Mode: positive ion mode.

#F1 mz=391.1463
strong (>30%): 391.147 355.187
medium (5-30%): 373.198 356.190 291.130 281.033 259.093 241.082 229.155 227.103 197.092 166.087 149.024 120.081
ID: By mass alone: 120.081 C8H10N+. Retention time: 0.6 min.

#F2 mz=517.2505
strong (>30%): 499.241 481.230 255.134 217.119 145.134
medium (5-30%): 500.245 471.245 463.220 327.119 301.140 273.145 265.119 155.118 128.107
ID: Ion C22H37N4O10+, likely [M+H]+ of C22H36N4O10; structure open. (p = 0.84). Retention time: 2.4 min.
Fragment ions: 499.241 = C22H35N4O9+ loss of H2O; 481.230 = C22H33N4O8+ loss of 2 H2O; 471.245 = C21H35N4O8+ loss of CH2O2; 463.220 = C22H31N4O7+ loss of 3 H2O; 327.119 = C14H19N2O7+ loss of C8H18N2O3; 301.140 = C13H21N2O6+; 273.145 = C12H21N2O5+; 265.119 = C13H17N2O4+; 255.134 = C12H19N2O4+; 217.119 = C9H17N2O4+; 155.118 = C8H15N2O+; 145.134 = C7H17N2O+; 128.107 = C7H14NO+

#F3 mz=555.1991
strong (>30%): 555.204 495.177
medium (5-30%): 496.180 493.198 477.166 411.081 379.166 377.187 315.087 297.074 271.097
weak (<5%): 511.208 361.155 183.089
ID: Precursor loses C2H4O2 to 495.177, C6H8O6 to 379.166. Retention time: 2.4 min.

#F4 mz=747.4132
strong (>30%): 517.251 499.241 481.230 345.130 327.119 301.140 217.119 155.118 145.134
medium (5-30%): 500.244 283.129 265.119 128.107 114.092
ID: By mass alone: 155.118 C8H15N2O+, 145.134 C7H17N2O+, 128.107 C7H14NO+, 114.092 C6H12NO+. Tentative formulas, best first: C33H59N6O13+ 0.19. Retention time: 2.5 min.

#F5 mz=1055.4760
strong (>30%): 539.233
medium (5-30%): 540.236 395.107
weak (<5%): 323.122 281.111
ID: Tentative composition C44H72N8NaO20+. Another ion of the same compound would help confirm this. Some main peaks are unassigned, so the spectrum may be mixed. Retention time: 2.5 min.

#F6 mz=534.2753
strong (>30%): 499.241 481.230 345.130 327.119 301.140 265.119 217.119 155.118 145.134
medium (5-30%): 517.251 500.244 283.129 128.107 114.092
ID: By mass alone: 155.118 C8H15N2O+, 145.134 C7H17N2O+, 128.107 C7H14NO+, 114.092 C6H12NO+. Tentative formulas, best first: C22H40N5O10+ 0.28. Retention time: 2.5 min.

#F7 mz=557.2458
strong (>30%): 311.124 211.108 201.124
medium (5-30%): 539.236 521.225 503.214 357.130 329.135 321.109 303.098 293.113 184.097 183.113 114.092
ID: Precursor loses H2O to 539.236, 2 H2O to 521.225, 3 H2O to 503.214. Tentative formulas, best first: C24H37N4O11+ 0.56. If right, neutral C24H36N4O11, [M+H]+. Assuming C24H37N4O11+: fragments: 539.236 C24H35N4O10+, 521.225 C24H33N4O9+, 503.214 C24H31N4O8+, 357.130 C15H21N2O8+, 329.135 C14H21N2O7+, 321.109 C15H17N2O6+, 311.124 C14H19N2O6+, 303.098 C15H15N2O5+, 293.113 C14H17N2O5+, 211.108 C10H15N2O3+, 201.124 C9H17N2O3+, 184.097 C9H14NO3+, 183.113 C9H15N2O2+, 114.092 C6H12NO+. Retention time: 2.6 min.

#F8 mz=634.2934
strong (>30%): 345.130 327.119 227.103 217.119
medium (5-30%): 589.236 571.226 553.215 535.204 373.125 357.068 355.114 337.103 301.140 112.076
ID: Precursor loses C2H7N to 589.236. By mass alone: 112.076 C6H10NO+. Retention time: 2.7 min.

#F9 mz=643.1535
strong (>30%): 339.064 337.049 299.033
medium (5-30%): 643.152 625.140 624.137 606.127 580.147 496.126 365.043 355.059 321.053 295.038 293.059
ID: Tentative formulas, best first: C27H32ClN2O14+ 0.17. Retention time: 2.8 min.

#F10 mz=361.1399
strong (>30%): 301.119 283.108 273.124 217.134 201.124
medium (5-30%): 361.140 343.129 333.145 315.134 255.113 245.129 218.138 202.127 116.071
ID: Ion C18H21N2O6+, likely [M+H]+ of C18H20N2O6; structure open. (p = 0.84). Retention time: 2.8 min.
Fragment ions: 361.140 = precursor; 343.129 = C18H19N2O5+ loss of H2O; 333.145 = C17H21N2O5+ loss of CO; 315.134 = C17H19N2O4+ loss of CH2O2; 301.119 = C16H17N2O4+ loss of C2H4O2; 283.108 = C16H15N2O3+ loss of C2H6O3; 273.124 = C15H17N2O3+ loss of C3H4O3; 255.113 = C15H15N2O2+ loss of C3H6O4; 245.129 = C14H17N2O2+ loss of C4H4O4; 217.134 = C13H17N2O+ loss of C5H4O5; 116.071 = C5H10NO2+

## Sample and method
Source: Flavobacterium sp. GV069
Acquired on: Q Exactive
Study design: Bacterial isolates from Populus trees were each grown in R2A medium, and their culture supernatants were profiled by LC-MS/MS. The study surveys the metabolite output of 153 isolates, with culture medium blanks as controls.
Strain: Flavobacterium sp. GV069
Method: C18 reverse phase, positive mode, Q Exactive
Material: culture supernatant
Extract: methanol-water (1:1)
Medium: R2A
Dataset: Populus trees 153 microbial isolates
Accession: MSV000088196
